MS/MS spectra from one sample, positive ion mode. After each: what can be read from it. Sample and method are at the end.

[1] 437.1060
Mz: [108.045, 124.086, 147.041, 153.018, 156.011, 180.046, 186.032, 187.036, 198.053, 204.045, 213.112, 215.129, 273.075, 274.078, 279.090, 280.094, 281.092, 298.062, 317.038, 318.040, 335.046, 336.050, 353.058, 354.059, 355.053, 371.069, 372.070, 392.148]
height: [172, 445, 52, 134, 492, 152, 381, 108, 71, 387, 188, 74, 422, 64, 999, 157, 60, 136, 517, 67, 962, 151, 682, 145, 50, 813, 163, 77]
Tentative composition C18H22NaO11+. Another ion of the same compound would help confirm this. tR 3.0 min.

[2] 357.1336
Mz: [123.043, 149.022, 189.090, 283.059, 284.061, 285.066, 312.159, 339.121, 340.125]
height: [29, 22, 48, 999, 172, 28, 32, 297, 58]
Mass differences fit H2O to 339.121. Main product ions: 339.121 C20H19O5+, 283.059 C16H11O5+, 189.090 C12H13O2+. C20H21O6+; most likely C20H20O6 as [M+H]+. No structure assigned. Confidence 0.82. tR 4.4 min.

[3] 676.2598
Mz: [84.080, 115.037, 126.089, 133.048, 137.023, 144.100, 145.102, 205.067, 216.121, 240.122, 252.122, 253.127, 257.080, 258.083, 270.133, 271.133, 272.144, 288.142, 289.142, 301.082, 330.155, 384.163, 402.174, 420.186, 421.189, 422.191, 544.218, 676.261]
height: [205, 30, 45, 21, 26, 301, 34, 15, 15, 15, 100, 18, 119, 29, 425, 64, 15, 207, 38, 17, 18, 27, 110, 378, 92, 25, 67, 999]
Mass differences fit C5H8O4 to 544.218. Low-mass fragments fit 84.080 C5H10N+. Commonly read as 84.080 (lysine or pipecolate immonium), though other structures fit. Tentative formulas, best first: C33H42NO14+, score 0.30. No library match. tR 3.8 min.

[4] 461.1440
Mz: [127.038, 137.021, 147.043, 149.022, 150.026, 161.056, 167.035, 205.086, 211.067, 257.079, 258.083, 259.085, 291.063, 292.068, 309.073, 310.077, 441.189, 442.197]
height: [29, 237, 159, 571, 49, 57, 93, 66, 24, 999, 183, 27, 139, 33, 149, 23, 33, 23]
Peaks explained: 257.079 C15H13O4+, 149.022 C8H5O3+, 137.021 C7H5O3+. Tentative composition C23H25O10+. Confidence 0.60. tR 4.9 min.
Structure candidates for C23H24O10 [M+H]+, most likely first: 6''-Acetylliquiritin, CC(=O)OCC1OC(Oc2ccc(C3CC(=O)c4ccc(O)cc4O3)cc2)C(O)C(O)C1O, p=0.10; other, p=0.90

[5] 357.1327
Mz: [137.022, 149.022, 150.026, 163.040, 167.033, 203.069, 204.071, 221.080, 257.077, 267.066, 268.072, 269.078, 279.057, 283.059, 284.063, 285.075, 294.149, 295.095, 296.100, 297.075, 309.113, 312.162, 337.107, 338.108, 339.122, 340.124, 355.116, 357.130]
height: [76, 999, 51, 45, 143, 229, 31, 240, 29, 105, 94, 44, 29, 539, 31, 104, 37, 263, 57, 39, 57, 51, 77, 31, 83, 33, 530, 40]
Peaks explained: 295.095 C18H15O4+, 283.059 C16H11O5+, 149.022 C8H5O3+. C20H21O6+; most likely C20H20O6 as [M+H]+. No structure assigned. Confidence 0.77. tR 4.4 min.

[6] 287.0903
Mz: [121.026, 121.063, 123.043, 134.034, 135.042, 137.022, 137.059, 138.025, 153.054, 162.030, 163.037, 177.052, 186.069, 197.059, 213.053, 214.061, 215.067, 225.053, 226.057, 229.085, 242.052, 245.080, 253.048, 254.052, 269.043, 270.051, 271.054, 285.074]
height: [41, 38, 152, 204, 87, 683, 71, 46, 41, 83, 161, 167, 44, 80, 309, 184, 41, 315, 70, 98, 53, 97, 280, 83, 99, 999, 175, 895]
Fragments: 253.048 C15H9O4+, 225.053 C14H9O3+, 213.053 C13H9O3+, 137.022 C7H5O3+. C16H15O5+; most likely C16H14O5 as [M+H]+. No structure assigned. Confidence 0.79. tR 4.5 min.

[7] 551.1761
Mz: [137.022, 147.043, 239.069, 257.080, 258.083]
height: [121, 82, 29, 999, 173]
Fragments: 257.080 C15H13O4+, 137.022 C7H5O3+. [M+H]+ of C26H30O13; probably Isoliquiritin apioside, O=C(C=Cc1ccc(OC2OC(CO)C(O)C(O)C2OC2OCC(O)(CO)C2O)cc1)c1ccc(O)cc1O or a near isomer. Confidence 0.72. tR 4.2 min.
Structure candidates for C26H30O13 [M+H]+, most likely first: Neoliquiritin 2''-apioside, O=C1CC(c2ccc(O)cc2)Oc2cc(OC3OC(CO)C(O)C(O)C3OC3OCC(O)(CO)C3O)ccc21, p=0.26; Liquiritin apioside, O=C1CC(c2ccc(OC3OC(CO)C(O)C(O)C3OC3OCC(O)(CO)C3O)cc2)Oc2cc(O)ccc21, p=0.16; Isoliquiritin apioside, O=C(C=Cc1ccc(OC2OC(CO)C(O)C(O)C2OC2OCC(O)(CO)C2O)cc1)c1ccc(O)cc1O, p=0.09; Liguiritigenin-7-O-apiosyl-4'-O-glucoside, O=C1CC(c2ccc(OC3OC(CO)C(O)C(O)C3O)cc2)Oc2cc(OC3OCC(O)(CO)C3O)ccc21, p=0.05; other, p=0.44

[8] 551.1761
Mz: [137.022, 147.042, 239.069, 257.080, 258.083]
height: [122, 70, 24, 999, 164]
Main product ions: 257.080 C15H13O4+, 147.042 C9H7O2+, 137.022 C7H5O3+. [M+H]+ of C26H30O13; probably Isoliquiritin apioside, O=C(C=Cc1ccc(OC2OC(CO)C(O)C(O)C2OC2OCC(O)(CO)C2O)cc1)c1ccc(O)cc1O or a near isomer. Confidence 0.72. tR 4.3 min.
Structure candidates for C26H30O13 [M+H]+, most likely first: Neoliquiritin 2''-apioside, O=C1CC(c2ccc(O)cc2)Oc2cc(OC3OC(CO)C(O)C(O)C3OC3OCC(O)(CO)C3O)ccc21, p=0.26; Liquiritin apioside, O=C1CC(c2ccc(OC3OC(CO)C(O)C(O)C3OC3OCC(O)(CO)C3O)cc2)Oc2cc(O)ccc21, p=0.16; Isoliquiritin apioside, O=C(C=Cc1ccc(OC2OC(CO)C(O)C(O)C2OC2OCC(O)(CO)C2O)cc1)c1ccc(O)cc1O, p=0.09; Liguiritigenin-7-O-apiosyl-4'-O-glucoside, O=C1CC(c2ccc(OC3OC(CO)C(O)C(O)C3O)cc2)Oc2cc(OC3OCC(O)(CO)C3O)ccc21, p=0.05; other, p=0.44

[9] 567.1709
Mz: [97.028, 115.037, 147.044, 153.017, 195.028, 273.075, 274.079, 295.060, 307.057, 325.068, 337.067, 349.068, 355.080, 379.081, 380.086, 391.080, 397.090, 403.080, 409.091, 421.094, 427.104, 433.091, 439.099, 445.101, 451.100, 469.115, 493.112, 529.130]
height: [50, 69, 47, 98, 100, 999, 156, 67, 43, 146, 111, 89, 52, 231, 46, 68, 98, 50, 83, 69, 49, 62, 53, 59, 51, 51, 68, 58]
Main product ions: 379.081 C14H19O12+, 273.075 C15H13O5+. Tentatively O=C1CC(c2ccc(O)cc2)Oc2cc(OC3OC(CO)C(O)C(O)C3OC3OCC(O)(CO)C3O)cc(O)c21 or a related isomer (C26H30O14, [M+H]+). Confidence 0.51. tR 3.6 min.
Structure candidates for C26H30O14 [M+H]+, most likely first: O=C1CC(c2ccc(O)cc2)Oc2cc(OC3OC(CO)C(O)C(O)C3OC3OCC(O)(CO)C3O)cc(O)c21, p=0.30; Pyrroside B, O=C1CC(c2ccc(O)cc2)Oc2cc(OC3OC(COC4OCC(O)(CO)C4O)C(O)C(O)C3O)cc(O)c21, p=0.18; O=C1CC(c2ccc(O)cc2)Oc2cc(OC3OC(CO)C(O)C(O)C3OC3OCC(O)C(O)C3O)cc(O)c21, p=0.10; O=C1CC(c2ccc(OC3OC(CO)C(O)C(O)C3OC3OCC(O)(CO)C3O)cc2)Oc2cc(O)cc(O)c21 (in silico), p=0.03; other, p=0.39

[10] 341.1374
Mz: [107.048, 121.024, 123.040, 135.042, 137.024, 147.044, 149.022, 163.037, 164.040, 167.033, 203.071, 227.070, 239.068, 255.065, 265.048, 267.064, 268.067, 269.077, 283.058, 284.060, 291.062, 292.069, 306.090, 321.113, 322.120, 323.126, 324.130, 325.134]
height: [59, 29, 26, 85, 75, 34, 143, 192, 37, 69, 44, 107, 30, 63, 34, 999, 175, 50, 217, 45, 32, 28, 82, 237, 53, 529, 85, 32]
Mass differences fit H2O to 323.126. Assigned ions: 323.126 C20H19O4+, 283.058 C16H11O5+, 267.064 C16H11O4+, 163.037 C9H7O3+. C20H21O5+; most likely C20H20O5 as [M+H]+. No structure assigned. Confidence 0.85. tR 4.7 min.

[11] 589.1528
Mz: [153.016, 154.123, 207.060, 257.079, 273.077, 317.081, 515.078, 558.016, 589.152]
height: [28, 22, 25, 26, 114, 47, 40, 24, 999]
Tentative composition C26H30NaO14+. A better scan would help confirm this. Confidence 0.86. tR 4.0 min.
Structure candidates for C26H30O14 [M+Na]+, most likely first: Pyrroside B, O=C1CC(c2ccc(O)cc2)Oc2cc(OC3OC(COC4OCC(O)(CO)C4O)C(O)C(O)C3O)cc(O)c21, p=0.07; O=C1CC(c2ccc(O)cc2)Oc2cc(OC3OC(COC4OCC(O)C(O)C4O)C(O)C(O)C3O)cc(O)c21, p=0.04; O=C1CC(c2ccc(O)cc2)Oc2cc(OC3OC(CO)C(O)C(O)C3OC3OCC(O)C(O)C3O)cc(O)c21, p=0.03; COc1cc(OC2OC(COC3OCC(O)(CO)C3O)C(O)C(O)C2O)c2c(O)c3c(=O)oc(C)cc3cc2c1, p=0.03; other, p=0.83

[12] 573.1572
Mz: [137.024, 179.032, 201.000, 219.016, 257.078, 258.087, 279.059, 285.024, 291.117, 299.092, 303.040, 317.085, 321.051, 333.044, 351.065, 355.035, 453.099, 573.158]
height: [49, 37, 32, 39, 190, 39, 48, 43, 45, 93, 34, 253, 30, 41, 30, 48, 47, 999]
Main product ions: 333.044 C12H13O11+, 317.085 C13H17O9+, 299.092 C10H19O10+, 291.117 C14H20NaO5+, 285.024 C11H9O9+, 279.059 C15H12NaO4+. [M+Na]+ of C26H30O13; probably Isoliquiritin apioside, O=C(C=Cc1ccc(OC2OC(CO)C(O)C(O)C2OC2OCC(O)(CO)C2O)cc1)c1ccc(O)cc1O or a near isomer. Confidence 0.74. tR 3.7 min.
Structure candidates for C26H30O13 [M+Na]+, most likely first: Neoliquiritin 2''-apioside, O=C1CC(c2ccc(O)cc2)Oc2cc(OC3OC(CO)C(O)C(O)C3OC3OCC(O)(CO)C3O)ccc21, p=0.19; Isoliquiritin apioside, O=C(C=Cc1ccc(OC2OC(CO)C(O)C(O)C2OC2OCC(O)(CO)C2O)cc1)c1ccc(O)cc1O, p=0.12; Licraside, O=C(C=Cc1ccc(O)cc1)c1ccc(OC2OC(CO)C(O)C(O)C2OC2OCC(O)(CO)C2O)cc1O, p=0.06; Liquiritin apioside, O=C1CC(c2ccc(OC3OC(CO)C(O)C(O)C3OC3OCC(O)(CO)C3O)cc2)Oc2cc(O)ccc21, p=0.06; other, p=0.57

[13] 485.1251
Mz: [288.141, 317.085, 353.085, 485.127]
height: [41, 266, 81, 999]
C19H26NaO13+; most likely C19H26O13 as [M+Na]+. No structure assigned. A better scan would help confirm this. Confidence 0.72. tR 2.1 min.
Structure candidates for C19H26O13 [M+Na]+, most likely first: COc1cc(C(=O)OC2OC(COC3OCC(O)(CO)C3O)C(O)C(O)C2O)ccc1O, p=0.31; COc1cc(C(=O)OC2OC(CO)C(O)C(O)C2OC2OCC(O)(CO)C2O)ccc1O, p=0.12; Saccharumoside C, COC(=O)c1cc(OC2OC(COC3OCC(O)(CO)C3O)C(O)C(O)C2O)ccc1O, p=0.05; other, p=0.52

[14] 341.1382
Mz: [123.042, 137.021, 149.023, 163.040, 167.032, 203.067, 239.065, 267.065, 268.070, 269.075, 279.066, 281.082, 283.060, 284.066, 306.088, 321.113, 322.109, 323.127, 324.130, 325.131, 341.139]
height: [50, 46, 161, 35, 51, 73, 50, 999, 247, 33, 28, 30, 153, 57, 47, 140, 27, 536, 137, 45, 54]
Mass differences fit H2O to 323.127. Fragments: 323.127 C20H19O4+, 267.065 C16H11O4+, 149.023 C8H5O3+. C20H21O5+; most likely C20H20O5 as [M+H]+. No structure assigned. Confidence 0.87. tR 4.7 min.

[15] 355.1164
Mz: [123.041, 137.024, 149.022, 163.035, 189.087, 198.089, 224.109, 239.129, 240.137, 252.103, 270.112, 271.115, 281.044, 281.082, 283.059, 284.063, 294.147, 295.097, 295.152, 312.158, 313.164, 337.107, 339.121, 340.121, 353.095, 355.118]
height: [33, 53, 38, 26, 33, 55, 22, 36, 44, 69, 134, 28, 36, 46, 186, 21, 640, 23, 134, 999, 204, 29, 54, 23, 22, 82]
Tentative composition C20H19O6+. A better scan would help confirm this. Some main peaks are unassigned, so the spectrum may be mixed. tR 4.4 min.

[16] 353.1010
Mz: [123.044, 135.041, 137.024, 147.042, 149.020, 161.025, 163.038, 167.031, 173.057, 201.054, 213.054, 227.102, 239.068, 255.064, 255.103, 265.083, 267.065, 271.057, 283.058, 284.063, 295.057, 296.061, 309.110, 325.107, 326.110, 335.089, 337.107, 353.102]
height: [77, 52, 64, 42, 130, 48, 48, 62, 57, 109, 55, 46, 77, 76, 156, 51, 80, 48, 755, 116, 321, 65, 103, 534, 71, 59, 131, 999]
Mass differences fit CO2 to 309.110. Assigned ions: 325.107 C19H17O5+, 295.057 C17H11O5+, 283.058 C16H11O5+. C20H17O6+; most likely C20H16O6 as [M+H]+. No structure assigned. Confidence 0.80. tR 4.7 min.
Structure candidates for C20H16O6 [M+H]+, most likely first: Lupinisoflavone A, C=C(C)C1Cc2c(cc3occ(-c4ccc(O)cc4O)c(=O)c3c2O)O1, p=0.07; CC1(CO)C=Cc2c(cc3occ(-c4ccc(O)cc4)c(=O)c3c2O)O1, p=0.06; other, p=0.87

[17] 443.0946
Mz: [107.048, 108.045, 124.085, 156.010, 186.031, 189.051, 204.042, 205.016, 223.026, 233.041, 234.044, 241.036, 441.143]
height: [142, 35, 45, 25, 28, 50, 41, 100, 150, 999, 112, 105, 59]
Main product ions: 205.016 C3H9O10+, 107.048 C7H7O+. Tentative composition C20H20NaO10+. Confidence 0.70. tR 1.2 min.

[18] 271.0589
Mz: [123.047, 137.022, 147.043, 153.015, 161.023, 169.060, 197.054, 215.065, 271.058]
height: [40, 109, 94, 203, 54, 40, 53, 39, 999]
Fragment formulas: 161.023 C9H5O3+, 147.043 C9H7O2+, 137.022 C7H5O3+. Composition C15H11O5+; not identified further. tR 4.1 min.

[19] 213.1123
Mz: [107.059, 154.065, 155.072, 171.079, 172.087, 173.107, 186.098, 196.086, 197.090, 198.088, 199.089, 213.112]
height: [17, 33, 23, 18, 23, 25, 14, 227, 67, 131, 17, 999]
Mass differences fit NH3 to 196.086. Tentative composition C12H13N4+. A better scan would help confirm this. Confidence 0.90. tR 2.9 min.

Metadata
Source given for the study: food metagenome
Mass spectrometer: maXis
Sample: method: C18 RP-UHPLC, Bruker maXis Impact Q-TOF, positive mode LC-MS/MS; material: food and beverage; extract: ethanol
Study: Global Foodomics dataset 3500
MassIVE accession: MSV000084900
